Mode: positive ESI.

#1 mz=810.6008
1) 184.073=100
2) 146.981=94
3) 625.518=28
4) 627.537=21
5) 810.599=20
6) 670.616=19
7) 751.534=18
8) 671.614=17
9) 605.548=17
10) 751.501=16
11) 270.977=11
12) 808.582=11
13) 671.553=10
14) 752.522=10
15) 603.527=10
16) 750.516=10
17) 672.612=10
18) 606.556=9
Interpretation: A weak lead: PC 38:4, C46H84NO8P, [M+H]+. Estimated probability 0.58. Observed at 11.9 min.
Peak assignments: m/z 810.599 C46H85NO8P+ precursor; m/z 752.522 C42H75NO8P+ (C4H10 lost); m/z 627.537 C41H71O4+; m/z 605.548 C39H73O4+

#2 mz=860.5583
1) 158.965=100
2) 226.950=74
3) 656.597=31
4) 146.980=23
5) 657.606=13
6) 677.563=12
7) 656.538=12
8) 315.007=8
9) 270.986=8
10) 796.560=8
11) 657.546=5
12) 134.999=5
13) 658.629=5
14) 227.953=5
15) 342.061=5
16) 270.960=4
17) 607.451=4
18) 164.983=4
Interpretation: Tentative composition C43H84NNaO12P+. This ion alone may not settle the call. Observed at 11.2 min.

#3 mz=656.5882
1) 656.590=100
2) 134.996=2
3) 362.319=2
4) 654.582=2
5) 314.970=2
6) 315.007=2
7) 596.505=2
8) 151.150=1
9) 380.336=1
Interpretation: Tentative composition C41H79NNaO3+. This ion alone may not settle the call. Observed at 11.0 min.

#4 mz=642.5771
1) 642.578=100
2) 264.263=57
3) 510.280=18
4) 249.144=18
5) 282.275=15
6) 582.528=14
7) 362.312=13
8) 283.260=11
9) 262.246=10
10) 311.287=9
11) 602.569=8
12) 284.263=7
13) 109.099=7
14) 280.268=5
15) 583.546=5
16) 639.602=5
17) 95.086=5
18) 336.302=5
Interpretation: Tentative composition C42H76NO3+. A better scan would help confirm this. Much of the strong signal is not assigned to this ion. Observed at 10.7 min.

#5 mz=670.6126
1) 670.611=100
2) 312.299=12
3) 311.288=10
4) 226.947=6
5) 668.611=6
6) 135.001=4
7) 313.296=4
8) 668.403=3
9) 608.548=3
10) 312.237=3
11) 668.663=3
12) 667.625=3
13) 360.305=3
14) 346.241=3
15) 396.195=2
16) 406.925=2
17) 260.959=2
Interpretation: Tentative composition C44H80NO3+. A better scan would help confirm this. Observed at 11.4 min.

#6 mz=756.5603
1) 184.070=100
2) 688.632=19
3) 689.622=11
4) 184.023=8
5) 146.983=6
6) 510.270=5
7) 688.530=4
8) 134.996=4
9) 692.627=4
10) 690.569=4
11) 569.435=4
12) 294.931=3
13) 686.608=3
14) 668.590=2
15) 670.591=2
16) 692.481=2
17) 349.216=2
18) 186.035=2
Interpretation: Tentative composition C42H79NO8P+. A better scan would help confirm this. Estimated probability 0.81. Observed at 10.9 min.
Peak assignments: m/z 688.530 C38H75NO7P+ (C4H4O lost); m/z 184.023 C7H6NO5+; m/z 146.983 C4H4O4P+

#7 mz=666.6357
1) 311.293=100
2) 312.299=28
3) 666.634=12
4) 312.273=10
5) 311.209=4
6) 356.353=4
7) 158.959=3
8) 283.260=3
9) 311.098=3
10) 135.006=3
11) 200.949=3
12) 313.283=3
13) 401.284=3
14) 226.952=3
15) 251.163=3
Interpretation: Tentatively dimethylbis[2-(octadecanoyloxy)ethyl]azanium, CCCCCCCCCCCCCCCCCC(=O)OCC[N+](C)(C)CCOC(=O)CCCCCCCCCCCCCCCCC or a related isomer (C42H84NO4, [M]+). Estimated probability 0.53. Observed at 11.7 min.
Peak assignments: m/z 666.634 C42H84NO4+ precursor; m/z 311.293 C20H39O2+
Candidates for C42H84NO4 [M]+, with the chance of each: 0.53 dimethylbis[2-(octadecanoyloxy)ethyl]azanium, CCCCCCCCCCCCCCCCCC(=O)OCC[N+](C)(C)CCOC(=O)CCCCCCCCCCCCCCCCC; 0.47 other

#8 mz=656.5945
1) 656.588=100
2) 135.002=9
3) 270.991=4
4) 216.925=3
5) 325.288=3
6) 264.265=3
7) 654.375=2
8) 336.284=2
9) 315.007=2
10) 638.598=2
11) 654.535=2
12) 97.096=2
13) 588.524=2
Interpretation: Tentative composition C41H79NNaO3+. This ion alone may not settle the call. Observed at 11.1 min.

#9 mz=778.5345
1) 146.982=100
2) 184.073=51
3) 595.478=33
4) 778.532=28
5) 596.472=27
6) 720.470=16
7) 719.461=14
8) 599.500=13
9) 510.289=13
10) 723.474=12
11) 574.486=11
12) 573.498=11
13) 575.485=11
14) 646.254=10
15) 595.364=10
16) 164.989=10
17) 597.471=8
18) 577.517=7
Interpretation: Likely the lipid PC O-34:4;O (C42H78NO8P, [M+Na]+). Estimated probability 0.74. Observed at 11.3 min.
Peak assignments: m/z 778.532 C42H78NNaO8P+ precursor; m/z 719.461 C39H69NaO8P+ (C3H9N lost); m/z 510.289 C25H46NNaO6P+; m/z 146.982 C2H5NaO4P+

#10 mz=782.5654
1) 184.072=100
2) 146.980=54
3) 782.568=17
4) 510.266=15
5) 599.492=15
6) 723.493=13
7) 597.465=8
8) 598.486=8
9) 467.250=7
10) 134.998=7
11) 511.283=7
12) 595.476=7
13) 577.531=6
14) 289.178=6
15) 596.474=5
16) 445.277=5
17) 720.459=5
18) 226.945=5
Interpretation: Likely the lipid PC 36:4 (C44H80NO8P, [M+H]+). Estimated probability 0.88. Observed at 10.5 min.
Peak assignments: m/z 782.568 C44H81NO8P+ precursor; m/z 723.493 C41H72O8P+ (C3H9N lost); m/z 596.474 C35H67NO4P+; m/z 511.283 C27H44O7P+; m/z 289.178 C18H25O3+; m/z 184.072 C5H15NO4P+

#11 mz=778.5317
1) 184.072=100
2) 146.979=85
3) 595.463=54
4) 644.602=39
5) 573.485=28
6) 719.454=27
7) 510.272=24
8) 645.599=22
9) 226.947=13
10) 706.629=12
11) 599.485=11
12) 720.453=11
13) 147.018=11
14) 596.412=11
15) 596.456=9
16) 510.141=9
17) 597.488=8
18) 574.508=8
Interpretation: Likely formula C44H76NO8P ([M+H]+, ion C44H77NO8P+). Class: Glycerophospholipids. Estimated probability 0.74. Observed at 11.4 min.
Peak assignments: m/z 720.453 C40H67NO8P+ (C4H10 lost); m/z 719.454 C41H68O8P+ (C3H9N lost); m/z 573.485 C37H65O4+; m/z 184.072 C5H15NO4P+

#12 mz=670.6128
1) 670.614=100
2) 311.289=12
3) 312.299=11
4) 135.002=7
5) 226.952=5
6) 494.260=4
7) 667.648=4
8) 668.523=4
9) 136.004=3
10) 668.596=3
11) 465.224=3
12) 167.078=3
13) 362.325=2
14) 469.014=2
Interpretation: Tentative composition C44H80NO3+. A better scan would help confirm this. Observed at 11.4 min.

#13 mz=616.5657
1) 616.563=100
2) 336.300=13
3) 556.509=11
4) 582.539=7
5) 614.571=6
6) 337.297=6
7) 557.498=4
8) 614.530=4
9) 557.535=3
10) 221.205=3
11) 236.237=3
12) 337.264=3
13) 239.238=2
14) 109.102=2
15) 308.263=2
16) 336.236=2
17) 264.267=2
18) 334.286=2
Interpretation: A weak lead: Cer 40:4;O2, C40H73NO3, [M+H]+. A better scan would help confirm this. Estimated probability 0.60. Observed at 10.6 min.
Peak assignments: m/z 616.563 C40H74NO3+ precursor; m/z 556.509 C37H66NO2+ (C3H8O lost); m/z 264.267 C18H34N+; m/z 239.238 C16H31O+; m/z 236.237 C16H30N+; m/z 109.102 C8H13+

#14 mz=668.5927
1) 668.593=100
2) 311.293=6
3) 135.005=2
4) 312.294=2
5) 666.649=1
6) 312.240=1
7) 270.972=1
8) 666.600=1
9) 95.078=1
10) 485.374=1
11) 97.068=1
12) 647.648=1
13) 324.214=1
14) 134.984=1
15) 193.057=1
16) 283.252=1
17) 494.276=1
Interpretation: Tentative composition C44H78NO3+. A better scan would help confirm this. Observed at 10.7 min.

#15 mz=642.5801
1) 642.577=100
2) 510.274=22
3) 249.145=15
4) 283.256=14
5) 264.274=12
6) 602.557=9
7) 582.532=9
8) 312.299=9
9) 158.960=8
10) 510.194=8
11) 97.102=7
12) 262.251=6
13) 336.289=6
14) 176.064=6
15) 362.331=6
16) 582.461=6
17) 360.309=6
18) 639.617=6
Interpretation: Tentative composition C42H76NO3+. A better scan would help confirm this. Observed at 10.6 min.

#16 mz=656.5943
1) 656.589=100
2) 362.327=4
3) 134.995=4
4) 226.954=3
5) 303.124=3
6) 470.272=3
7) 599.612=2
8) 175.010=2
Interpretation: Tentative composition C41H79NNaO3+. This ion alone may not settle the call. Observed at 11.0 min.

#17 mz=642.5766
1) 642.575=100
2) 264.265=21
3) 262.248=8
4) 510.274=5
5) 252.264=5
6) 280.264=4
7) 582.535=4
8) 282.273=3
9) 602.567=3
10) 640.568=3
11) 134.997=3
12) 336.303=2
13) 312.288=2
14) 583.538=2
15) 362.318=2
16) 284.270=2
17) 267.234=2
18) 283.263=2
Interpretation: A weak lead: Cer 42:5;O2, C42H75NO3, [M+H]+. A better scan would help confirm this. Estimated probability 0.67. Observed at 10.7 min.
Peak assignments: m/z 642.575 C42H76NO3+ precursor; m/z 583.538 C40H71O2+ (C2H5NO lost); m/z 312.288 C19H38NO2+; m/z 283.263 C18H35O2+; m/z 280.264 C18H34NO+; m/z 264.265 C18H34N+

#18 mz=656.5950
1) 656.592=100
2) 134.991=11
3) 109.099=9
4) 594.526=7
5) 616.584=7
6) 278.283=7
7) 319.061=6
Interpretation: Tentative composition C41H79NNaO3+. This ion alone may not settle the call. Observed at 11.0 min.

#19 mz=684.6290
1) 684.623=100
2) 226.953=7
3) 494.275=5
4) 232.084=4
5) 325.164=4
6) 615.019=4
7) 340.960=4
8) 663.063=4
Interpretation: Tentative composition C45H82NO3+. This ion alone may not settle the call. Observed at 11.8 min.

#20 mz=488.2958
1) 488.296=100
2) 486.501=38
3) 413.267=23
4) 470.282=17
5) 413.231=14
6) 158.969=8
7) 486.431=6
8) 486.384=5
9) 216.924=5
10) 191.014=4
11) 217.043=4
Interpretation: Likely formula C26H43NO6 ([M+Na]+, ion C26H43NNaO6+). Observed at 10.7 min.

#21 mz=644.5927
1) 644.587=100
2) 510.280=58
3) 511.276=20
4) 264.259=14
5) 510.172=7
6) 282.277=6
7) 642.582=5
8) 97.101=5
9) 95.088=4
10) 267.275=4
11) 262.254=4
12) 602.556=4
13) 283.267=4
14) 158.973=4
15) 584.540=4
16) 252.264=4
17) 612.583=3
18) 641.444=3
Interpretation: Tentative composition C40H79NNaO3+. A better scan would help confirm this. Observed at 11.4 min.

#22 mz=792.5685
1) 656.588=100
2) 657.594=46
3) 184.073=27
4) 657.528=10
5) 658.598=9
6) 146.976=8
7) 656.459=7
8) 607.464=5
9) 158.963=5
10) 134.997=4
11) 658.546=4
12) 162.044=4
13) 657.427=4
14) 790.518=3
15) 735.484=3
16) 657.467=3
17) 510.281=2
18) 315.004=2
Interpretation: Likely formula C42H82NO10P ([M+H]+, ion C42H83NO10P+). A better scan would help confirm this. Estimated probability 0.73. Observed at 11.2 min.
Peak assignments: m/z 658.546 C38H77NO5P+; m/z 607.464 C33H68O7P+; m/z 184.073 C5H15NO4P+

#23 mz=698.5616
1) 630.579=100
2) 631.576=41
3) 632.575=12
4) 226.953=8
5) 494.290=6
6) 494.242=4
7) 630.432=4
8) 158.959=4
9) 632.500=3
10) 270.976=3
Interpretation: Reads as inorganic or metal-containing ion. Estimated probability 0.80. Observed at 11.1 min.

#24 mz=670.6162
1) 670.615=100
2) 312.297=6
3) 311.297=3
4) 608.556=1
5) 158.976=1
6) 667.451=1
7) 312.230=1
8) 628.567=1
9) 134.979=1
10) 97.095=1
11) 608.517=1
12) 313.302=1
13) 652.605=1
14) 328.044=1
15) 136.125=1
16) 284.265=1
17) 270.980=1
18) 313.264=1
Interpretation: Tentative composition C44H80NO3+. A better scan would help confirm this. Observed at 11.4 min.

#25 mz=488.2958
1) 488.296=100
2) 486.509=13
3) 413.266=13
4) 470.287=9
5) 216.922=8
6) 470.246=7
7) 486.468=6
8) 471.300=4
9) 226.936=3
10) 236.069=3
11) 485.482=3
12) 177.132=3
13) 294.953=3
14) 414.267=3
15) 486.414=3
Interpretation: Tentative composition C26H43NNaO6+. Observed at 10.6 min.

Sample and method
Source given for the study: animalia
Mass spectrometer: maXis
Preparation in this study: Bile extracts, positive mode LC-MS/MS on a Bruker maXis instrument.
Material: bile
Method: positive mode LC-MS/MS, maXis
Dataset: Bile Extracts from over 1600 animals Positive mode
Tags: Bile Acids, Animals, Bile Salts
Accession: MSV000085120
